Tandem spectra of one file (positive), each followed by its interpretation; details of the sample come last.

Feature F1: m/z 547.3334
strong (>30%): 89.0588 [C4H9O2+] 133.0855 [C6H13O3+] 177.1131
medium (5-30%): 104.9629 134.0901 175.0966 [C8H15O4+] 221.1399 327.2012 [C14H31O8+] 353.2159 [C16H33O8+] 547.3384
Call: Likely dodecaethylene glycol, OCCOCCOCCOCCOCCOCCOCCOCCOCCOCCOCCOCCO (C24H50O13, [M+H]+). Likely class: Organooxygen compounds. A better scan would help confirm this. It comes off at 48 s.
Chance of each structure for C24H50O13 [M+H]+: dodecaethylene glycol, OCCOCCOCCOCCOCCOCCOCCOCCOCCOCCOCCOCCO (0.77) | OCCOCCOCCOCCOCCOCCCCOCCOCCOCCOCCOCCOO (0.03) | other (0.20)

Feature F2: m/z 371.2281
strong (>30%): 89.0593 [C4H9O2+] 133.0853 [C6H13O3+] 177.1135
medium (5-30%): 107.0707 [C4H11O3+] 134.0904 175.0963 [C8H15O4+] 327.2042 371.2292 [precursor]
weak (<5%): 90.0630 283.1671
Call: The ion is C16H35O9+. A better scan would help confirm this. It comes off at 66 s.

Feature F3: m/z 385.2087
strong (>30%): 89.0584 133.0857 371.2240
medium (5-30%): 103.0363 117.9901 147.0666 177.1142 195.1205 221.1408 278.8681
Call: Fragments with one fitting formula: 147.0666 C7H7N4+, 133.0857 C6H13O3+. Often a marker: 133.0857 (polyethylene glycol unit); isomers are possible. It comes off at 65 s.

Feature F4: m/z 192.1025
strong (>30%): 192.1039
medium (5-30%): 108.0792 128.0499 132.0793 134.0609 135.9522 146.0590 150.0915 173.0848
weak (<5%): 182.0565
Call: Losses from the precursor: C2H2O to 150.0915. Fragments with one fitting formula: 150.0915 C9H12NO+. It comes off at 47 s.

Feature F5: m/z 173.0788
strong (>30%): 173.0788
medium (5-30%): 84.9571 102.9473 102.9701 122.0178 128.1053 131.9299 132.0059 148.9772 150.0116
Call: Best ion formula, uncertain: C6H14NaO4+. The call may need more than this one scan. It comes off at 66 s.

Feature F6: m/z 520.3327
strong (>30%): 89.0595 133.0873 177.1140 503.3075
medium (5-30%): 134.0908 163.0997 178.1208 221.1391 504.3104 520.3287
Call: The ion is C22H50NO12+. A better scan would help confirm this. It comes off at 48 s.

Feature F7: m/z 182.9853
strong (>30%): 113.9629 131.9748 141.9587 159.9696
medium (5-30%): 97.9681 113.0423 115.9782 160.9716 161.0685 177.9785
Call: Reads as inorganic or metal-containing ion. It comes off at 50 s.

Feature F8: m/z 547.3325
strong (>30%): 89.0596 [C4H9O2+] 133.0851 [C6H13O3+] 177.1110 [C8H17O4+]
medium (5-30%): 107.0725 134.0914 221.1365 503.3018 544.2589 545.8199 547.3304 [precursor]
Call: Likely dodecaethylene glycol, OCCOCCOCCOCCOCCOCCOCCOCCOCCOCCOCCOCCO (C24H50O13, [M+H]+). Likely class: Organooxygen compounds. It comes off at 47 s.
Chance of each structure for C24H50O13 [M+H]+: dodecaethylene glycol, OCCOCCOCCOCCOCCOCCOCCOCCOCCOCCOCCOCCO (0.83) | OCCOCCOCCOCCOCCOCCCCOCCOCCOCCOCCOCCOO (0.04) | other (0.13)

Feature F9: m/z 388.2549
strong (>30%): 89.0598 [C4H9O2+] 133.0849 [C6H13O3+] 177.1131 371.2259 [C16H35O9+]
medium (5-30%): 87.0442 [C4H7O2+] 88.0482 103.0368 113.0563 204.0728 372.2335
Call: Likely Octaethylene glycol, OCCOCCOCCOCCOCCOCCOCCOCCO (C16H34O9, [M+NH4]+). Likely class: Organooxygen compounds. It comes off at 46 s.
Chance of each structure for C16H34O9 [M+NH4]+: Octaethylene glycol, OCCOCCOCCOCCOCCOCCOCCOCCO (0.87) | other (0.13)

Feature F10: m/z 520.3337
strong (>30%): 89.0593 [C4H9O2+] 133.0853 [C6H13O3+] 177.1127 [C8H17O4+] 503.3100 504.3133
medium (5-30%): 87.0418 134.0913 178.1177 415.2573 [C21H37NO7+•] 459.2816
Call: Likely undecaethylene glycol, OCCOCCOCCOCCOCCOCCOCCOCCOCCOCCOCCO (C22H46O12, [M+NH4]+). A better scan would help confirm this. It comes off at 46 s.
Chance of each structure for C22H46O12 [M+NH4]+: undecaethylene glycol, OCCOCCOCCOCCOCCOCCOCCOCCOCCOCCOCCO (0.79) | other (0.21)

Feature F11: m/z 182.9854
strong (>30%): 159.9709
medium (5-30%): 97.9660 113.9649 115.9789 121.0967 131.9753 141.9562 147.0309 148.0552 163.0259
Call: Reads as inorganic or metal-containing ion. It comes off at 52 s.

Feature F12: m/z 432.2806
strong (>30%): 89.0595 [C4H9O2+] 133.0865 [C6H13O3+] 415.2568
medium (5-30%): 134.0890 144.0817 177.1107 205.9855 221.1383 [C10H21O5+] 265.1709 416.2556
Call: Best ion formula, uncertain: C18H42NO10+. A better scan would help confirm this. It comes off at 46 s.

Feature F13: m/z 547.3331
strong (>30%): 89.0586 [C4H9O2+] 133.0860 [C6H13O3+] 177.1139
medium (5-30%): 131.0701 [C6H11O3+] 134.0884 219.1224 [C10H19O5+] 221.1425 225.0477 266.1716 547.3295 [precursor]
Call: Likely dodecaethylene glycol, OCCOCCOCCOCCOCCOCCOCCOCCOCCOCCOCCOCCO (C24H50O13, [M+H]+). Likely class: Organooxygen compounds. A better scan would help confirm this. It comes off at 46 s.
Chance of each structure for C24H50O13 [M+H]+: dodecaethylene glycol, OCCOCCOCCOCCOCCOCCOCCOCCOCCOCCOCCOCCO (0.77) | OCCOCCOCCOCCOCCOCCCCOCCOCCOCCOCCOCCOO (0.03) | other (0.20)

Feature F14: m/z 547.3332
strong (>30%): 89.0589 [C4H9O2+] 133.0863 [C6H13O3+] 177.1138
medium (5-30%): 87.0445 [C4H7O2+] 134.0878 256.2430 265.1651 [C12H25O6+] 327.2012 [C14H31O8+] 524.7742 547.3290 [precursor]
Call: Likely dodecaethylene glycol, OCCOCCOCCOCCOCCOCCOCCOCCOCCOCCOCCOCCO (C24H50O13, [M+H]+). Likely class: Organooxygen compounds. It comes off at 50 s.
Chance of each structure for C24H50O13 [M+H]+: dodecaethylene glycol, OCCOCCOCCOCCOCCOCCOCCOCCOCCOCCOCCOCCO (0.83) | OCCOCCOCCOCCOCCOCCCCOCCOCCOCCOCCOCCOO (0.04) | other (0.13)

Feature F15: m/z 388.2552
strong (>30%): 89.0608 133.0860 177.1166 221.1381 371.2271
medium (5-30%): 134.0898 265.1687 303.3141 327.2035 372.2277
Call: The ion is C16H38NO9+. A better scan would help confirm this. It comes off at 45 s.

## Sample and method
Organism or sample type: Homo sapiens
Acquired on: maXis
Treatment: diet with fewer than 10 types of plants
Method: maXis QTOF LC-MS
Dataset: American Gut Project - Subset of High vs Low Plant Eaters - MZmine Processing for FBMN
Keywords: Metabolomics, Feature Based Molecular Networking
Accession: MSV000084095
